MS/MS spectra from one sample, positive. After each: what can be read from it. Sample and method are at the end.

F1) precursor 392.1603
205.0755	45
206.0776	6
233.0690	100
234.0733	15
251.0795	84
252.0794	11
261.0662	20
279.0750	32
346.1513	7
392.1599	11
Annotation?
Tentative formulas, best first: C22H22N3O4+ 0.30. Eluted at 391 s.

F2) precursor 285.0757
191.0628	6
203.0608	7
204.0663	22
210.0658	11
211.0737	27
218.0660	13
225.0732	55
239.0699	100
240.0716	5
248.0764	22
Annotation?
Best ion formula, uncertain: C16H13O5+. Estimated probability 0.53. Eluted at 396 s.
Fragment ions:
- m/z 239.0699 C15H11O3+
- m/z 211.0737 C14H11O2+
- m/z 210.0658 C14H10O2+•

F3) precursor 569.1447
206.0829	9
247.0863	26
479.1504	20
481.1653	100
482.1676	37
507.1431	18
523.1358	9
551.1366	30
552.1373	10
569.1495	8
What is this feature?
Tentative formulas, best first: C27H31ClN2NaO6S+ 0.13. Eluted at 396 s.

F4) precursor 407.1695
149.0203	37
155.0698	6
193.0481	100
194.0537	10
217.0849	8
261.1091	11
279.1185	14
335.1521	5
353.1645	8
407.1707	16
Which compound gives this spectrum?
Best ion formula, uncertain: C21H27O8+. Class: Carboxylic acids and derivatives. Estimated probability 0.70. Eluted at 400 s.
Fragment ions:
- m/z 407.1707 C21H27O8+ precursor
- m/z 279.1185 C15H19O5+
- m/z 261.1091 C15H17O4+
- m/z 217.0849 C13H13O3+
- m/z 193.0481 C10H9O4+
- m/z 155.0698 C8H11O3+
Candidates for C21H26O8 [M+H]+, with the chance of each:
- CC1(C)COC(=O)CCCCC(=O)OCCOC(=O)c2ccccc2C(=O)OC1 (0.15)
- CC1(C)COC(=O)CCCCC(=O)OCCOC(=O)c2ccc(cc2)C(=O)OC1 (in silico) (0.05)
- none of these (0.80)

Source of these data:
Source given for the study: food metagenome
Instrument: maXis
Extract: ethanol-water (9:1)
Setting: liquid
Method: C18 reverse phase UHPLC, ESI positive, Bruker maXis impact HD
Material: Soy_sauce
Food category: food_source_plant
Project: GFOP - Food - Beverage - Data set 1
MassIVE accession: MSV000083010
